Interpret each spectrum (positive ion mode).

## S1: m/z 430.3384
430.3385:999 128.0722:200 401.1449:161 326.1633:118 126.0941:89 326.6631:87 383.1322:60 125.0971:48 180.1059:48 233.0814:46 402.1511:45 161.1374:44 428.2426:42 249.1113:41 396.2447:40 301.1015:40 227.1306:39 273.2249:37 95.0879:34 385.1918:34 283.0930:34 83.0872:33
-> Fragments with one fitting formula: 83.0872 C6H11+. It comes off at 4.1 min.

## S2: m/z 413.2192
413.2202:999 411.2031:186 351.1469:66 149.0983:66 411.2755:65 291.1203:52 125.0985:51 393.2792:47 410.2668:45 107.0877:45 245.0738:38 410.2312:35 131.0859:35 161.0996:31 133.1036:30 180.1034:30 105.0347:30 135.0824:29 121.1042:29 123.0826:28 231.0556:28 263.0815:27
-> Best ion formula, uncertain: C19H34NaO8+. This ion alone may not settle the call. It comes off at 4.4 min.

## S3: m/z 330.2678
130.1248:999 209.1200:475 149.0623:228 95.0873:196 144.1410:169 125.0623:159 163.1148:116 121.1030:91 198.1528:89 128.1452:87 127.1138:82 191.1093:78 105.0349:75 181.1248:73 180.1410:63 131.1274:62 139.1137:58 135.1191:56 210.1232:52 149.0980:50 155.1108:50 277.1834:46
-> Best ion formula, uncertain: C18H36NO4+. This scan alone may not settle the call. It comes off at 4.3 min.
Assigned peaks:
181.1248 = C11H17O2+
149.0980 = C10H13O+
139.1137 = C9H15O+
130.1248 = C7H16NO+
128.1452 = C8H18N+
127.1138 = C8H15O+
121.1030 = C9H13+
105.0349 = C7H5O+
95.0873 = C7H11+

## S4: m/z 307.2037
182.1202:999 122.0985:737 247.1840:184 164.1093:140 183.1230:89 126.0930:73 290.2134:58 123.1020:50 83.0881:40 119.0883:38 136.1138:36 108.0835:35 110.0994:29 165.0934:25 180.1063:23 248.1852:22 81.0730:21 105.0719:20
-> Neutral losses: C2H4O2 to 247.1840. Fragments with one fitting formula: 122.0985 C8H12N+. It comes off at 4.3 min.

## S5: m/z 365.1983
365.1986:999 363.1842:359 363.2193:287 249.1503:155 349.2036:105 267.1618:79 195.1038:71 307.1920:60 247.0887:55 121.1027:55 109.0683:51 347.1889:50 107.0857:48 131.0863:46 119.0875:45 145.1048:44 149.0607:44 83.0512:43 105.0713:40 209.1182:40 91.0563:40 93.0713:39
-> Best ion formula, uncertain: C20H29O6+. It comes off at 4.2 min.

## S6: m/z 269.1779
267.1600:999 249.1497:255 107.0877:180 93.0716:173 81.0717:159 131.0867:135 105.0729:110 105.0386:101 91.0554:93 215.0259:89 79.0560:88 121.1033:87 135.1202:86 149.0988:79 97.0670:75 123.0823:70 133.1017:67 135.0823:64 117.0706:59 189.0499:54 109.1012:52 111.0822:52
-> Best ion formula, uncertain: C15H25O4+. It comes off at 4.4 min.

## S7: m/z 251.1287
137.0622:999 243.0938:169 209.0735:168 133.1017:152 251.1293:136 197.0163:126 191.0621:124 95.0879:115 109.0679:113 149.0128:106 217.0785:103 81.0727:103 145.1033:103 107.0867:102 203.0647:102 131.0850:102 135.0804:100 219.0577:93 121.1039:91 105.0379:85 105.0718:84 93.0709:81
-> Best ion formula, uncertain: C14H19O4+. This scan alone may not settle the call. Some main peaks are unassigned, so the spectrum may be mixed. It comes off at 4.3 min.

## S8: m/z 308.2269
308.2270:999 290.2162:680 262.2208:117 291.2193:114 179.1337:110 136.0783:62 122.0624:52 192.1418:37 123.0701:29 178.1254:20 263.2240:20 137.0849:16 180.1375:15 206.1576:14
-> Tentative formulas, best first: C15H34NO3S+, score 0.09. Neutral losses: H2O to 290.2162, CH2O2 to 262.2208. It comes off at 4.2 min.

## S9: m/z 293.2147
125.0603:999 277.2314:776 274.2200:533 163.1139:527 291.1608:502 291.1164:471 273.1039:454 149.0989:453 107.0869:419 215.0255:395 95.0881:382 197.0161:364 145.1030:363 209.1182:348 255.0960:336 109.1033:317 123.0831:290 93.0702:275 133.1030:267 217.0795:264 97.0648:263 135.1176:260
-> Best ion formula, uncertain: C18H29O3+. This scan alone may not settle the call. It comes off at 4.4 min.

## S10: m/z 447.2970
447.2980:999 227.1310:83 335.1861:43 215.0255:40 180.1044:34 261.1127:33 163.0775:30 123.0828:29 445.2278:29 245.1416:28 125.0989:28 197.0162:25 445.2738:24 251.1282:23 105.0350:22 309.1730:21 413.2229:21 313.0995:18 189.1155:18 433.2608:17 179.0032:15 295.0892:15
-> Unknown. It comes off at 4.6 min.

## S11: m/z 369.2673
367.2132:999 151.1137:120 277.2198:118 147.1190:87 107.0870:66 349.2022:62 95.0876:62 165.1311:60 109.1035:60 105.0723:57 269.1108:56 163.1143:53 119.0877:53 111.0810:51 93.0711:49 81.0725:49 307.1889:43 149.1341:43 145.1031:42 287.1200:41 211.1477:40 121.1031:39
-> Fragments with one fitting formula: 151.1137 C10H15O+, 107.0870 C8H11+, 95.0876 C7H11+. It comes off at 4.4 min.

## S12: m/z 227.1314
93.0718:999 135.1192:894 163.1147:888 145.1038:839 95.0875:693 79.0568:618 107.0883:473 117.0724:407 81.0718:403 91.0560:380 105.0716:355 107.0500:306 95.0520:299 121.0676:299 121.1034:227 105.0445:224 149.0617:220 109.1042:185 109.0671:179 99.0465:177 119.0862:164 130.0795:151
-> Neutral losses: CH2O2 + H2O to 163.1147, C5H8O4 to 95.0875, C6H10O4 to 81.0718. Fragments with one fitting formula: 95.0875 C7H11+, 93.0718 C7H9+, 81.0718 C6H9+. It comes off at 4.2 min.

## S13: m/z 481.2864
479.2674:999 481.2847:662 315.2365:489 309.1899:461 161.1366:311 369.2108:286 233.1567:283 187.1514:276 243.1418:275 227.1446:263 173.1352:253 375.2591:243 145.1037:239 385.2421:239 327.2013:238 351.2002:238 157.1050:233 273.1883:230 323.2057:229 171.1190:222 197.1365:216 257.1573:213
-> Best ion formula, uncertain: C26H41O8+. This scan alone may not settle the call. It comes off at 4.1 min.

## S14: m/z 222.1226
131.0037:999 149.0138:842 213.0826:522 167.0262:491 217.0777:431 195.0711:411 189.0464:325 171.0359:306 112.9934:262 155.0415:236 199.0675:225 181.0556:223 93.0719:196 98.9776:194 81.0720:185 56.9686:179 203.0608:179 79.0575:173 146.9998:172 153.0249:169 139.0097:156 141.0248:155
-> Fragments with one fitting formula: 93.0719 C7H9+, 81.0720 C6H9+. It comes off at 4.5 min.

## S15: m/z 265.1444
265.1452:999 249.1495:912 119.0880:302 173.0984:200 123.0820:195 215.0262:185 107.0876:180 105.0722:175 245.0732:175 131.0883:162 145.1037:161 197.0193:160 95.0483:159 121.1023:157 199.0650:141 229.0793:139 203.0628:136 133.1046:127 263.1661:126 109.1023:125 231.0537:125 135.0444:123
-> Best ion formula, uncertain: C15H21O4+. It comes off at 4.3 min.

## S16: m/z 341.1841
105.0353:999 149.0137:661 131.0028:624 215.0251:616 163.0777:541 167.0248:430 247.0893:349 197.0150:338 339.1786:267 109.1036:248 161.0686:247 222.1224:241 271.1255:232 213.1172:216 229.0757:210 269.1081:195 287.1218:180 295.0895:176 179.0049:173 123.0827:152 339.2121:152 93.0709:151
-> Fragments with one fitting formula: 93.0709 C7H9+. It comes off at 4.5 min.

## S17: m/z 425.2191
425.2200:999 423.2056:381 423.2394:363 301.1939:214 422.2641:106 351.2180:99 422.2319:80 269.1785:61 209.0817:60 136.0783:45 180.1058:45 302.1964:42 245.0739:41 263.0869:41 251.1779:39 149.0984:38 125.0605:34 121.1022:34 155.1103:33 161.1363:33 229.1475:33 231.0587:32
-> Neutral losses: C2H2O3 to 351.2180. Fragments with one fitting formula: 121.1022 C9H13+. It comes off at 4.4 min.

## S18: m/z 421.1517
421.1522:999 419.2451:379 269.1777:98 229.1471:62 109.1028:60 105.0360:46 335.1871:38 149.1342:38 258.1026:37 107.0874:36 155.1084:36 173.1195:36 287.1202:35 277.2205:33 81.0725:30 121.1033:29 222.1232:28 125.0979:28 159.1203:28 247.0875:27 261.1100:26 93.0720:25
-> Best ion formula, uncertain: C19H26NaO9+. This ion alone may not settle the call. It comes off at 4.5 min.

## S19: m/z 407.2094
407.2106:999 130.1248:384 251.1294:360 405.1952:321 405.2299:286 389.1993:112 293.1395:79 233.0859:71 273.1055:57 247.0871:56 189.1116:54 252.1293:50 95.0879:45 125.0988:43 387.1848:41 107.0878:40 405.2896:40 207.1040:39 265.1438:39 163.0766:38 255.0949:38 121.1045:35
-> Neutral losses: H2O to 389.1993. Fragments with one fitting formula: 130.1248 C7H16NO+. It comes off at 4.2 min.

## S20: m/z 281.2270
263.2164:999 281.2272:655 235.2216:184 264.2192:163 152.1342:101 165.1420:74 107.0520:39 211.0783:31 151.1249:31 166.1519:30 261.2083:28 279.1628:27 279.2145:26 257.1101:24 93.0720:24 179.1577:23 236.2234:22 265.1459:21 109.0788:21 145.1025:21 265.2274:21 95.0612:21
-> Neutral losses: H2O to 263.2164, CH2O2 to 235.2216. It comes off at 4.1 min.

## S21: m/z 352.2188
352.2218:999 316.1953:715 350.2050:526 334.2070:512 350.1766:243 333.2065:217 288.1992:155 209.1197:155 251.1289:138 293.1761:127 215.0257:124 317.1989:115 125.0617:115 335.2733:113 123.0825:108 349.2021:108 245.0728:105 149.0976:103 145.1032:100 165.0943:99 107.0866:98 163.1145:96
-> Neutral losses: H2O to 334.2070, 2 H2O to 316.1953. Fragments with one fitting formula: 125.0617 C7H9O2+, 123.0825 C8H11O+, 107.0866 C8H11+. It comes off at 4.4 min.

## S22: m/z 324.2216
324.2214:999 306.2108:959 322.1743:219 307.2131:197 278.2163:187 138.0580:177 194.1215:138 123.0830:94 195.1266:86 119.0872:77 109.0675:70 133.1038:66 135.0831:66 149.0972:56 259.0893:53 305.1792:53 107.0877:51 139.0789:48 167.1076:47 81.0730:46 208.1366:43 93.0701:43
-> The ion is C18H30NO4+. This scan alone may not settle the call. It comes off at 4.3 min.

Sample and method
Sample origin: Homo sapiens
MS platform: impact
Study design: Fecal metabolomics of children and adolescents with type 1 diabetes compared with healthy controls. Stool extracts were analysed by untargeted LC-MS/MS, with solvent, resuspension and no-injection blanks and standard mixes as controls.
Run details: clinical group: healthy; method: C18 reverse phase, positive ESI, Bruker Maxis Impact; material: feces; extract: methanol-water (1:1)
Title: SEED Grants - - Fecal
Accession: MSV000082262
